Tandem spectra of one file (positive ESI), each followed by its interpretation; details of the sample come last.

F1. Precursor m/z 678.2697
[124.039,100] <C6H6NO2+>
[105.033,19] <C7H5O+>
[293.153,13] <C20H21O2+>
[265.156,9]
[211.112,7] <C15H15O+>
[283.167,6]
[415.191,6] <C27H27O4+>
[106.028,6] <C6H4NO+>
[678.275,5] <C40H40NO9+ precursor>
[311.163,5] <C20H23O3+>
Result: C40H40NO9+; most likely C40H39NO9 as [M+H]+. No structure assigned. Confidence 0.87. Retention 7.8 min.

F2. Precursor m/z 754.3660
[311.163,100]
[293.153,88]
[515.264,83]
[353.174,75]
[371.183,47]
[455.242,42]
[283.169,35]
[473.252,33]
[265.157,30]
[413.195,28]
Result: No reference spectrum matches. Ranked ion formulas (unconfirmed): C37H56NO15+ 0.10. Retention 7.8 min.

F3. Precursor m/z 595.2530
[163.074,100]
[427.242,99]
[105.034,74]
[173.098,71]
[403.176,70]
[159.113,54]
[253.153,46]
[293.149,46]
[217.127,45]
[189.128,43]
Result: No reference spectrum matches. No formula scored well. Retention 7.8 min.

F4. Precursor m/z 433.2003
[105.032,100] <C7H5O+>
[311.163,69] <C20H23O3+>
[283.167,35]
[293.150,22]
[265.159,19] <C19H21O+>
[433.199,16] <C27H29O5+ precursor>
[315.201,13]
[397.310,12]
[223.112,11] <C16H15O+>
[251.139,11]
Result: C27H29O5+; most likely C27H28O5 as [M+H]+. No structure assigned. Confidence 0.79. Retention 7.9 min.

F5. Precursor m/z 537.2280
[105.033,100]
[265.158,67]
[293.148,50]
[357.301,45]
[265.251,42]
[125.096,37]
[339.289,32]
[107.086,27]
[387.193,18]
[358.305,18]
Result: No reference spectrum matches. No formula scored well. Fragments with one fitting formula: 107.086 C8H11+. Retention 7.9 min.

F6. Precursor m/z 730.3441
[295.168,100] <C20H23O2+>
[277.158,63] <C20H21O+>
[355.190,49] <C22H27O4+>
[285.184,47] <C19H25O2+>
[267.173,46] <C19H23O+>
[337.179,40] <C22H25O3+>
[313.179,34] <C20H25O3+>
[397.200,28] <C24H29O5+>
[249.163,21] <C19H21+>
[415.208,20]
Result: Best ion formula, uncertain: C38H52NO13+. Confidence 0.63. Retention 7.9 min.

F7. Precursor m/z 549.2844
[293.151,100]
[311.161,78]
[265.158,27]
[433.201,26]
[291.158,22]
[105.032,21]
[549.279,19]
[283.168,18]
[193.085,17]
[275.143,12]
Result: Composition C33H41O7+; not identified further. Retention 8.0 min.

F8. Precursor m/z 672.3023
[283.169,100] <C19H23O2+>
[311.164,90] <C20H23O3+>
[265.157,58] <C19H21O+>
[293.151,57]
[473.214,47] <C26H33O8+>
[343.191,42] <C21H27O4+>
[353.175,40] <C22H25O4+>
[105.033,38] <C7H5O+>
[329.171,29]
[301.177,27]
Result: Tentatively C=C1C(OC(C)=O)C(OC(C)=O)C(=O)C(C)(C)C=CC(C)C(=O)C2(OC(C)=O)CC(C)C(OC(C)=O)C2C1OC(=O)c1ccccc1 or a related isomer (C35H42O12, [M+NH4]+). Confidence 0.52. Retention 8.0 min.

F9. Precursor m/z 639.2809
[353.173,100] <C22H25O4+>
[293.152,77] <C20H21O2+>
[354.180,49] <C22H26O4+•>
[311.162,36] <C20H23O3+>
[294.153,20]
[295.168,20] <C20H23O2+>
[267.177,15]
[355.193,15] <C22H27O4+>
[313.180,15] <C20H25O3+>
[277.155,13]
Result: Best ion formula, uncertain: C35H43O11+. Confidence 0.73. Retention 8.0 min.

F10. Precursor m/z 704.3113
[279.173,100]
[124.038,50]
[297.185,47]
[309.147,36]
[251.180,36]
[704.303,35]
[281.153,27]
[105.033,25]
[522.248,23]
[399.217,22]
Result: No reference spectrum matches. Ranked ion formulas (unconfirmed): C32H50NO16+ 0.46. Retention 8.0 min.

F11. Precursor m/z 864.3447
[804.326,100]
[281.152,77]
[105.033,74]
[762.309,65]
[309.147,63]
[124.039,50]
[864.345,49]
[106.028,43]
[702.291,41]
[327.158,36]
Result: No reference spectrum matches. No formula scored well. Neutral losses: C2H4O2 to 804.326, C6H10O5 to 702.291. Retention 8.1 min.

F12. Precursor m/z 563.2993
[311.162,100] <C20H23O3+>
[329.172,21]
[133.065,19] <C9H9O+>
[293.153,19] <C20H21O2+>
[312.169,13]
[175.109,12]
[265.161,5]
[353.171,4]
[107.051,3]
[371.184,3]
Result: Best ion formula, uncertain: C34H43O7+. Confidence 0.87. Retention 8.1 min.

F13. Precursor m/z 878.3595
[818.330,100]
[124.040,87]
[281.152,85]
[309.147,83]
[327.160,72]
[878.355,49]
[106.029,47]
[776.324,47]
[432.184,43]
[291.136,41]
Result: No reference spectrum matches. No formula scored well. Retention 8.1 min.

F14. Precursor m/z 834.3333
[774.306,100] <C42H48NO13+ (C2H4O2 lost)>
[105.033,99] <C7H5O+>
[612.264,67]
[293.151,66] <C20H21O2+>
[124.040,65] <C6H6NO2+>
[732.300,64] <C40H46NO12+>
[672.285,45]
[834.337,44] <C44H52NO15+ precursor>
[265.156,42]
[538.225,35]
Result: C44H52NO15+; most likely C44H51NO15 as [M+H]+. No structure assigned. Confidence 0.71. Retention 8.2 min.
Chance of each structure for C44H51NO15 [M+H]+: 0.18 euphorbialoid I, CCC(=O)OC1C2C(OC(C)=O)C34COC(C)(C(OC(=O)c5ccccc5)C2(OC(C)=O)CC1(C)OC(=O)c1cccnc1)C3C(C(C)(C)OC(C)=O)C=CC4OC(C)=O; 0.82 other

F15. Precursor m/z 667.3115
[327.160,100] <C20H23O4+>
[309.147,67] <C20H21O3+>
[105.033,29] <C7H5O+>
[291.139,25] <C20H19O2+>
[281.153,21] <C19H21O2+>
[369.170,16] <C22H25O5+>
[328.164,14]
[267.139,11] <C18H19O2+>
[263.142,11] <C19H19O+>
[253.163,10] <C11H25O6+>
Result: Best ion formula, uncertain: C37H47O11+. Confidence 0.60. Retention 8.2 min.

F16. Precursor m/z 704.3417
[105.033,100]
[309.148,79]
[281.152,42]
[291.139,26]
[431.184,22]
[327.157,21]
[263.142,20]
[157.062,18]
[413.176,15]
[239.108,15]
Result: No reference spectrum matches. No formula scored well. Retention 8.3 min.

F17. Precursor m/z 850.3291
[790.306,100] <C42H48NO14+ (C2H4O2 lost)>
[748.294,79] <C40H46NO13+>
[105.032,70]
[124.039,53] <C6H6NO2+>
[309.149,41] <C20H21O3+>
[791.320,33] <C42H49NO14+•>
[850.323,33] <C44H52NO16+ precursor>
[628.249,33]
[281.151,30] <C19H21O2+>
[688.275,29] <C38H42NO11+>
Result: C44H52NO16+; most likely C44H51NO16 as [M+H]+. No structure assigned. Confidence 0.75. Retention 8.3 min.

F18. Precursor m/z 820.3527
[311.161,100]
[760.330,99] <C42H50NO12+ (C2H4O2 lost)>
[124.040,95] <C6H6NO2+>
[293.153,90] <C20H21O2+>
[265.158,67] <C19H21O+>
[283.170,67] <C19H23O2+>
[434.191,59] <C33H24N+>
[718.312,35] <C36H48NO14+>
[406.197,34] <C22H30O7+•>
[413.197,28] <C24H29O6+>
Result: Best ion formula, uncertain: C44H54NO14+. Confidence 0.66. Retention 8.3 min.

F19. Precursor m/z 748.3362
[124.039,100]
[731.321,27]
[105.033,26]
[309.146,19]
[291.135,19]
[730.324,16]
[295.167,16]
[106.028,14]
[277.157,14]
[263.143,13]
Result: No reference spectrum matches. No formula scored well. Neutral losses: H2O to 730.324. Retention 8.4 min.

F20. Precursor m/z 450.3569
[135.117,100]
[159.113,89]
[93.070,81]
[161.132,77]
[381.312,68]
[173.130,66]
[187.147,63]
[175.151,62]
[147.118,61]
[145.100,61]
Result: Composition C27H48NO4+; not identified further. Retention 8.4 min.

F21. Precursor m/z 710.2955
[105.033,100] <C7H5O+>
[327.158,73] <C20H23O4+>
[309.148,64] <C20H21O3+>
[281.152,34] <C19H21O2+>
[291.137,26] <C20H19O2+>
[263.141,18] <C19H19O+>
[431.184,15] <C27H27O5+>
[267.137,13] <C18H19O2+>
[163.074,11] <C10H11O2+>
[299.163,10] <C19H23O3+>
Result: Tentatively CC1=CC23C(=O)C(C=C(CO)C(O)C2(O)C1OC(=O)c1ccccc1)C1C(C)(COC(=O)c2ccccc2)C1(OC(=O)c1ccccc1)CC3C or a related isomer (C41H40O10, [M+NH4]+). Confidence 0.50. Retention 8.4 min.

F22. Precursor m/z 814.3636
[754.348,100] <C40H52NO13+ (C2H4O2 lost)>
[592.286,99]
[712.332,80] <C38H50NO12+>
[124.039,80] <C6H6NO2+>
[293.151,76]
[311.162,73]
[652.306,72]
[814.363,52] <C42H56NO15+ precursor>
[265.162,36]
[434.190,32]
Result: Best ion formula, uncertain: C42H56NO15+. Confidence 0.51. Retention 8.4 min.

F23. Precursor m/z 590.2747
[283.170,100] <C19H23O2+>
[329.175,96] <C20H25O4+>
[105.033,68] <C7H5O+>
[311.164,66] <C20H23O3+>
[301.180,43] <C19H25O3+>
[293.149,37]
[265.158,37] <C19H21O+>
[215.144,34] <C15H19O+>
[269.162,33] <C14H23NO4+•>
[295.172,31]
Result: Best ion formula, uncertain: C34H40NO8+. Confidence 0.58. Retention 8.4 min.

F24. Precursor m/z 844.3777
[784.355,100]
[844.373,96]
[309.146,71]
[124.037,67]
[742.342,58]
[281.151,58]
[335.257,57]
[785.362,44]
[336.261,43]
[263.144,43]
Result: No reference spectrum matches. No formula scored well. Neutral losses: C2H4O2 to 784.355. Retention 8.4 min.

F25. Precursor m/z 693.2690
[105.032,100] <C7H5O+>
[309.145,92]
[291.137,66] <C20H19O2+>
[281.155,41] <C19H21O2+>
[263.142,37] <C19H19O+>
[413.176,30] <C27H25O4+>
[327.156,27]
[163.076,23] <C10H11O2+>
[239.144,15] <C17H19O+>
[135.079,13]
Result: Best ion formula, uncertain: C41H41O10+. Confidence 0.60. Retention 8.5 min.
Chance of each structure for C41H40O10 [M+H]+: 0.14 CC1=CC23C(=O)C(C=C(CO)C(O)C2(O)C1OC(=O)c1ccccc1)C1C(C)(COC(=O)c2ccccc2)C1(OC(=O)c1ccccc1)CC3C; 0.86 other

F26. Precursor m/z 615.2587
[293.152,100] <C20H21O2+>
[311.162,83]
[353.174,59] <C22H25O4+>
[283.167,33] <C19H23O2+>
[275.142,26] <C20H19O+>
[105.032,25] <C7H5O+>
[294.157,25]
[354.176,25]
[265.157,24] <C19H21O+>
[312.167,20]
Result: Best ion formula, uncertain: C36H39O9+. Confidence 0.60. Retention 8.5 min.

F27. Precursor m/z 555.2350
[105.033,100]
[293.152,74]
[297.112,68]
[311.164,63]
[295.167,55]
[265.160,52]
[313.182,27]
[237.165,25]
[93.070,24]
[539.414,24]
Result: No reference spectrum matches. No formula scored well. Fragments with one fitting formula: 93.070 C7H9+. Retention 8.5 min.

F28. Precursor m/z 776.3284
[776.327,100] <C42H50NO13+ precursor>
[124.039,74] <C6H6NO2+>
[105.033,62] <C7H5O+>
[277.157,57] <C20H21O+>
[295.168,53] <C20H23O2+>
[267.173,36] <C19H23O+>
[249.161,23]
[106.029,21] <C6H4NO+>
[530.253,20] <C32H36NO6+>
[540.235,19]
Result: Best ion formula, uncertain: C42H50NO13+. Confidence 0.51. Retention 8.5 min.

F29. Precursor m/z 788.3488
[293.151,100]
[311.165,79] <C20H23O3+>
[549.245,64] <C32H37O8+>
[105.033,52] <C7H5O+>
[353.170,40]
[649.283,34] <C33H45O13+>
[475.209,32] <C29H31O6+>
[283.168,29] <C19H23O2+>
[265.159,28] <C19H21O+>
[325.182,28]
Result: Composition C40H54NO15+; not identified further. Confidence 0.98. Retention 8.7 min.

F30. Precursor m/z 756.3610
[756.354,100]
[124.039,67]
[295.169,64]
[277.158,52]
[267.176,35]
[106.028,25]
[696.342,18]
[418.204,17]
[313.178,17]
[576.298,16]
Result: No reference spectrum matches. Ranked ion formulas (unconfirmed): C40H54NO13+ 0.09. Neutral losses: C2H4O2 to 696.342, C6H12O6 to 576.298. Retention 8.7 min.

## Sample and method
Organism: Euphorbia cyparissias
Instrument: Maxis II q-TOF
Study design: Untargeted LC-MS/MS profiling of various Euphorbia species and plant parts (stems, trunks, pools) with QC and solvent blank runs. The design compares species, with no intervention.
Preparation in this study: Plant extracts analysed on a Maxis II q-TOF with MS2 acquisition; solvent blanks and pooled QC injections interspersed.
Title: Various plant parts
Tags: Euphorbia, LC-MS
